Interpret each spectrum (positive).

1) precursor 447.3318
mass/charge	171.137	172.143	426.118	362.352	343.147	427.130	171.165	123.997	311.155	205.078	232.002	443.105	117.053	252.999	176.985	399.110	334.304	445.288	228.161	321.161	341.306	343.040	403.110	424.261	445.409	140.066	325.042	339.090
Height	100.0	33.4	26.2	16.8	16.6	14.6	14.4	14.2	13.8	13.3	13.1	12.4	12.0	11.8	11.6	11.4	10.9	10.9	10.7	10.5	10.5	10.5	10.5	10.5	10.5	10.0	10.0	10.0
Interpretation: Tentatively Tetraethylene glycol di(2-ethylhexanoate), CCCCC(CC)C(=O)OCCOCCOCCOCCOC(=O)C(CC)CCCC (C24H46O7, [M+H]+). Much of the strong signal is not assigned to this ion. Eluted at 7.6 min.

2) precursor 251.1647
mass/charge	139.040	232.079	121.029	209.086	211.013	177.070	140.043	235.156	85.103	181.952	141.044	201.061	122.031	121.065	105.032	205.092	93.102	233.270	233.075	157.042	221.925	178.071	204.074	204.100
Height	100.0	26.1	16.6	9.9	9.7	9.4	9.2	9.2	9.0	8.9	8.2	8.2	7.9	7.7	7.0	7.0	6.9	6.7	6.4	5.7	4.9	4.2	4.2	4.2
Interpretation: Ion C15H23O3+, likely [M+H]+ of C15H22O3; structure open. Likely class: Benzene and substituted derivatives. Confidence 0.85. Eluted at 7.7 min.
Structure candidates for C15H22O3 [M+H]+, most likely first: 2-Ethylhexyl salicylate, CCCCC(CC)COC(=O)c1ccccc1O 0.46; Octylparaben, CCCCCCCCOC(=O)c1ccc(O)cc1 0.12; 2-Ethylhexylparaben, CCCCC(CC)COC(=O)c1ccc(O)cc1 0.04; none of these 0.38
Peak formulas, by exact mass: 139.040 C7H7O3+; 121.065 C8H9O+; 121.029 C7H5O2+; 105.032 C7H5O+

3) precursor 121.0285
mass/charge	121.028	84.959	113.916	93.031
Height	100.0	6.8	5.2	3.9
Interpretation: Ion formula C7H5O2+; adduct and structure open. Another ion of the same compound would help confirm this. Eluted at 7.6 min.

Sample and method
Species named by the depositors: Homo sapiens
Instrument: maXis
Material: personal beauty product
Method: UPLC-Q-TOF maXis positive mode
Study: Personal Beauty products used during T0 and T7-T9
